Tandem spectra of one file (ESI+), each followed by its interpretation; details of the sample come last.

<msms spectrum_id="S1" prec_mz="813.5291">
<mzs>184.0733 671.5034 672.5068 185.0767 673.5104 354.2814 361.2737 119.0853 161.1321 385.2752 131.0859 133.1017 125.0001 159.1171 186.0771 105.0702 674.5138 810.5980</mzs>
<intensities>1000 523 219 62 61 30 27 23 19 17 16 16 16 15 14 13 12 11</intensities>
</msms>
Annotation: Tentative composition C47H75NO8P+. What was isolated is the M+1 isotope of that ion. Eluted at 10.0 min.

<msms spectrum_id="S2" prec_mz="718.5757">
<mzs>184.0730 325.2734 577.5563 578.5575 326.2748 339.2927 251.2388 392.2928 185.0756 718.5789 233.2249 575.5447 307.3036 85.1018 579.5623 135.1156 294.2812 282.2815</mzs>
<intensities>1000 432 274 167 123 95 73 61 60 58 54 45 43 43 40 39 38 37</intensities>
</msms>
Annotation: Tentative composition C40H81NO7P+. Likely class: Glycerophospholipids. Eluted at 9.6 min.
Peak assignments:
- 85.1018 C6H13+
- 325.2734 C20H37O3+
- 392.2928 C20H43NO4P+
- 577.5563 C38H73O3+ loss of C2H8NO4P
- 718.5789 precursor

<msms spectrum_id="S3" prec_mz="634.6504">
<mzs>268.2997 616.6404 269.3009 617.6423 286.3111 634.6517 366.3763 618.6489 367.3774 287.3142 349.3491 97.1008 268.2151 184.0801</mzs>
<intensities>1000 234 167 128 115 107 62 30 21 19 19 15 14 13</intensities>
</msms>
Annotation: C42H84NO2+; most likely C42H83NO2 as [M+H]+. No structure assigned. Eluted at 10.3 min.
Structure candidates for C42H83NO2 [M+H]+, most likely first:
- N-[(2S,3R)-3-hydroxyoctadecan-2-yl]tetracos-15-enamide, CCCCCCCCC=CCCCCCCCCCCCCCC(=O)NC(C)C(O)CCCCCCCCCCCCCCC (11%)
- CCCCCCCCC=CCCCCCCCCCCCCCC(=O)NCCCCCCCCCCCCCCCCCCO (in silico) (6%)
- other (83%)
Peak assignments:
- 268.2997 C18H38N+
- 286.3111 C18H40NO+
- 616.6404 C42H82NO+ loss of H2O
- 634.6517 precursor

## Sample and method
Source given for the study: food metagenome
Mass spectrometer: maXis
Study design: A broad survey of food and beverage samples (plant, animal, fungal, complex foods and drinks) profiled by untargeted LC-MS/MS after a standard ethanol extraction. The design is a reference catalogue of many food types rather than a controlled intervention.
Material: Mackerel_raw
Method: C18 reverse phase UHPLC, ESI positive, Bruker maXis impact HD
Project: GFOP - Food - Beverage - Data set 1
